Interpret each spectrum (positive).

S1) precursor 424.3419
strong (>30%): 149.096 [C10H13O+] 189.128 [C13H17O+] 424.341 [precursor] 85.029 [C4H5O2+]
medium (5-30%): 175.110 [C12H15O+] 335.190 203.142 [C14H19O+] 135.117 [C10H15+] 121.101 [C9H13+] 150.100 109.102 [C8H13+] 190.133 317.181 95.087 [C7H11+] 174.101 123.082 [C8H11O+] 123.116 [C9H15+] 201.127 [C14H17O+] 81.069 [C6H9+] 86.035 209.077 237.109
Probably CAR 18:2, C25H46NO4, as [M]+. This scan alone may not settle the call. Confidence 0.86. Retention 6.6 min.

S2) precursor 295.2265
strong (>30%): 95.086 [C7H11+] 109.101 [C8H13+] 81.070 [C6H9+] 83.086 [C6H11+] 121.101 [C9H13+] 133.101 [C10H13+] 93.070 [C7H9+] 135.116 [C10H15+] 147.116 [C11H15+] 105.070 [C8H9+] 107.085 [C8H11+] 119.084 [C9H11+]
medium (5-30%): 79.054 [C6H7+] 97.101 [C7H13+] 69.071 [C5H9+] 97.064 [C6H9O+] 161.132 [C12H17+] 67.055 [C5H7+] 163.146 91.055 [C7H7+] 151.111 [C10H15O+] 149.133 [C11H17+]
Ion formula C18H31O3+; adduct and structure open. Likely class: Fatty Acyls. This scan alone may not settle the call. Confidence 0.95. Retention 6.7 min.

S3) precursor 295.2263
strong (>30%): 151.111 [C10H15O+] 81.034 [C5H5O+] 165.127 [C11H17O+] 107.085 [C8H11+] 95.049 [C6H7O+] 105.069 [C8H9+] 133.102 [C10H13+] 81.070 [C6H9+] 93.070 [C7H9+] 277.215 [C18H29O2+] 91.055 [C7H7+] 161.132 [C12H17+] 95.086 [C7H11+]
medium (5-30%): 119.085 [C9H11+] 135.116 [C10H15+] 79.054 [C6H7+] 147.117 [C11H15+] 83.049 [C5H7O+] 109.101 [C8H13+] 109.064 [C7H9O+] 231.209 [C17H27+] 131.085 [C10H11+]
Probably FA 18:3;O, C18H30O3, as [M+H]+. Confidence 0.70. Retention 6.8 min.

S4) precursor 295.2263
strong (>30%): 81.034 [C5H5O+] 151.111 [C10H15O+] 165.127 [C11H17O+] 81.070 [C6H9+] 95.049 [C6H7O+] 133.101 [C10H13+] 93.069 [C7H9+] 107.085 [C8H11+] 91.054 [C7H7+] 105.070 [C8H9+] 79.054 [C6H7+] 277.216 [C18H29O2+] 147.116 [C11H15+] 119.085 [C9H11+]
medium (5-30%): 109.065 [C7H9O+] 67.055 [C5H7+] 97.101 [C7H13+] 109.100 161.133 [C12H17+] 95.086 [C7H11+] 179.143 [C12H19O+] 83.050 [C5H7O+]
Probably FA 18:3;O, C18H30O3, as [M+H]+. Confidence 0.70. Retention 6.8 min.

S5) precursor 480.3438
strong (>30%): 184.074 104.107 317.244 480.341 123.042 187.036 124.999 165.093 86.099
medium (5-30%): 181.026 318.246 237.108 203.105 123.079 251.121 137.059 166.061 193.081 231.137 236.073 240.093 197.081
Ion C24H51NO6P+, likely [M+H]+ of C24H50NO6P; structure open. Retention 6.9 min.

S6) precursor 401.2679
strong (>30%): 151.075 [C9H11O2+] 191.106 [C12H15O2+]
medium (5-30%): 205.122 [C13H17O2+] 177.090 [C11H13O2+] 192.109 152.079 123.081 [C8H11O+]
weak (<5%): 107.085 177.127 95.085 123.039 206.125 121.103 97.065 173.097 203.104 190.097 175.111 81.069 163.112 149.133 383.258
[M+H]+ of C25H36O4; best candidate, uncertain: 11'-carboxy-gamma-tocotrienol, CC(=CCCC1(C)CCc2cc(O)c(C)c(C)c2O1)CCC=C(C)CCC(=O)O. Confidence 0.56. Retention 7.1 min.
Chance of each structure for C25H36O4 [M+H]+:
11'-carboxy-gamma-tocotrienol, CC(=CCCC1(C)CCc2cc(O)c(C)c(C)c2O1)CCC=C(C)CCC(=O)O 0.56
other 0.44

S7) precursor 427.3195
strong (>30%): 151.074 [C9H11O2+]
medium (5-30%): 191.106 [C12H15O2+] 152.077 205.121 [C13H17O2+] 165.090 [C10H13O2+] 109.100 [C8H13+] 95.085 [C7H11+] 123.081 [C8H11O+] 192.110 135.117 [C10H15+]
weak (<5%): 177.090 [C11H13O2+] 339.219 123.041 149.133 137.057 161.133 147.115 237.106 97.065 121.101 123.116 209.078
Tentative composition C28H43O3+. Likely class: Prenol lipids. Confidence 0.82. Retention 7.2 min.
Chance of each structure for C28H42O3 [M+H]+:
13'-Hydroxy-gamma-tocotrienol, CC(=CCCC(C)=CCCC(C)=CCCC1(C)CCc2cc(O)c(C)c(C)c2O1)CO 0.29
other 0.71

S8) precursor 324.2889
strong (>30%): 95.085 [C7H11+] 81.070 [C6H9+] 306.279 [C20H36NO+] 109.101 [C8H13+]
medium (5-30%): 67.055 [C5H7+] 93.070 [C7H9+] 133.099 123.116 [C9H15+] 91.054 [C7H7+] 107.085 [C8H11+] 119.084 62.060 [C2H8NO+] 79.054 [C6H7+] 105.070 [C8H9+] 307.271 121.101 [C9H13+] 135.116 [C10H15+] 147.116 [C11H15+] 161.132 [C12H17+] 98.060 [C5H8NO+] 97.065 [C6H9O+] 97.100
Ion C20H38NO2+, likely [M+H]+ of C20H37NO2; structure open. Confidence 0.98. Retention 7.2 min.

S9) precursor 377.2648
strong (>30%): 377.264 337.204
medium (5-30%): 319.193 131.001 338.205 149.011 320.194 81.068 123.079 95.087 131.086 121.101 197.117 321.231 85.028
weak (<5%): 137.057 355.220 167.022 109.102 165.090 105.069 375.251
Ion formula C21H38NaO4+; adduct and structure open. Another ion of the same compound would help confirm this. Retention 7.6 min.

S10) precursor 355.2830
strong (>30%): 95.085 [C7H11+] 263.236 [C18H31O+] 245.225 [C18H29+] 109.100 [C8H13+] 81.069 [C6H9+] 147.115 161.132 [C12H17+] 133.100 [C10H13+] 123.116 [C9H15+] 121.100 [C9H13+] 107.085 [C8H11+] 163.147 [C12H19+] 175.147 [C13H19+] 135.116 [C10H15+]
medium (5-30%): 149.132 [C11H17+] 93.069 [C7H9+] 337.273 [C21H37O3+] 137.132 [C10H17+] 119.085 [C9H11+] 91.054 [C7H7+] 151.148 [C11H19+] 79.054 [C6H7+]
Ion C21H39O4+, likely [M+H]+ of C21H38O4; structure open. Confidence 0.96. Retention 7.6 min.

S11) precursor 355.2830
strong (>30%): 95.085 [C7H11+] 109.100 [C8H13+] 81.070 [C6H9+] 245.226 [C18H29+] 263.235 [C18H31O+] 123.116 [C9H15+] 161.132 [C12H17+] 133.100 [C10H13+] 121.101 [C9H13+]
medium (5-30%): 107.085 [C8H11+] 147.116 [C11H15+] 149.131 [C11H17+] 93.070 [C7H9+] 67.055 [C5H7+] 163.146 175.146 91.054 [C7H7+] 135.116 [C10H15+] 337.275 [C21H37O3+] 355.279 119.085 [C9H11+] 105.070 [C8H9+]
Ion C21H39O4+, likely [M+H]+ of C21H38O4; structure open. Confidence 0.95. Retention 7.6 min.

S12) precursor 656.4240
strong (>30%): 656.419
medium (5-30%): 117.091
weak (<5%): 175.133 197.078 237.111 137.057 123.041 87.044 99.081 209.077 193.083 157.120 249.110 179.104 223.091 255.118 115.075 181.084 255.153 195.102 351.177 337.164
Low-mass fragments fit 87.044 C4H7O2+. No formula scored well. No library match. Retention 7.8 min.

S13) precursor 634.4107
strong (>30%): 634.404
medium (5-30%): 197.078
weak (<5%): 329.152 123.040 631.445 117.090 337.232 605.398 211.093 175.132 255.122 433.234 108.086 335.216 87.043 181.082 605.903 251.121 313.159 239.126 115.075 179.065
Low-mass fragments fit 87.043 C4H7O2+. No formula scored well. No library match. Retention 7.9 min.

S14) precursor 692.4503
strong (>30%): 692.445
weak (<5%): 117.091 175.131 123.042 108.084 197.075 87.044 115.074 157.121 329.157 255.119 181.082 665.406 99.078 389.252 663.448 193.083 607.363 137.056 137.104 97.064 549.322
Low-mass fragments fit 87.044 C4H7O2+. No formula scored well. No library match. Retention 8.2 min.

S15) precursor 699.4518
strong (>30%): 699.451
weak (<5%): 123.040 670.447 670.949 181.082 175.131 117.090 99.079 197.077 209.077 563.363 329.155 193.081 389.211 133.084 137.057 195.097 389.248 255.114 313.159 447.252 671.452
No formula scored well. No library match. Retention 8.5 min.

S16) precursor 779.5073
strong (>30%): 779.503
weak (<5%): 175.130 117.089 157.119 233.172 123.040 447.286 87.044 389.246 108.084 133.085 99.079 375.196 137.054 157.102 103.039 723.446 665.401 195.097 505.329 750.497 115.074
Mass differences fit C4H8 to 723.446. Low-mass fragments fit 157.102 C12H13+, 103.039 C4H7O3+, 87.044 C4H7O2+. No formula scored well. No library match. Retention 8.8 min.

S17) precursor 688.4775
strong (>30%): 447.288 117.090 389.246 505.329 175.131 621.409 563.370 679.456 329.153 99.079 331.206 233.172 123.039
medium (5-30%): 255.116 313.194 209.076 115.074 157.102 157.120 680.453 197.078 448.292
Low-mass fragments fit 157.102 C12H13+. No formula scored well. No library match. Retention 8.8 min.

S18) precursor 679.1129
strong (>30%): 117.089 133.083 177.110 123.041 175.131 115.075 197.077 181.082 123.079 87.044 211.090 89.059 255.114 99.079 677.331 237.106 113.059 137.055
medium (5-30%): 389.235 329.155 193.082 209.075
Low-mass fragments fit 89.059 C4H9O2+, 87.044 C4H7O2+. No formula scored well. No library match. Retention 8.9 min.

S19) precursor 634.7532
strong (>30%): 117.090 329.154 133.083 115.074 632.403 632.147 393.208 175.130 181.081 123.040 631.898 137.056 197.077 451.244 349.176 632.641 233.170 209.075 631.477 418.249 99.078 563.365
No formula scored well. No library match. Retention 9.0 min.

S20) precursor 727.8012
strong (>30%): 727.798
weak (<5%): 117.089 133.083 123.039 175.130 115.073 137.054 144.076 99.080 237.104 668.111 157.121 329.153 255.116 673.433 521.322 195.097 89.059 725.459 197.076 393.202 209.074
Low-mass fragments fit 144.076 C5H10N3O2+, 89.059 C4H9O2+. No formula scored well. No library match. Retention 9.1 min.

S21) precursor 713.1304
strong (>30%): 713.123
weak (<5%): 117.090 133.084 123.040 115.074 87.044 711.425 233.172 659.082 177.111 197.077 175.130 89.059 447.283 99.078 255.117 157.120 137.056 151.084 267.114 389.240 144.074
Low-mass fragments fit 89.059 C4H9O2+, 87.044 C4H7O2+. No formula scored well. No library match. Retention 9.1 min.

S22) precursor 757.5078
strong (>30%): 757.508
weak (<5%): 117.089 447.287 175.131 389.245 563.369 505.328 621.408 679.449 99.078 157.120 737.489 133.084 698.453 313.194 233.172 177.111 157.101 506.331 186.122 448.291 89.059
Low-mass fragments fit 157.101 C12H13+, 89.059 C4H9O2+. No formula scored well. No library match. Retention 9.2 min.

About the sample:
Organism or sample type: Mus musculus
MS platform: maXis
Study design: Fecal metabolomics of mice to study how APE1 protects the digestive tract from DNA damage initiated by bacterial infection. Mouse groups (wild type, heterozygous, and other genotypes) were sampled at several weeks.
Preparation in this study: Fecal samples extracted with methanol; C18 reversed-phase UHPLC, Bruker maXis Impact, positive polarity LC-MS/MS.
Material: feces
Method: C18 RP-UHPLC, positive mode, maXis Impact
Extract: methanol
Project: SEED Mouse Fecal
Accession: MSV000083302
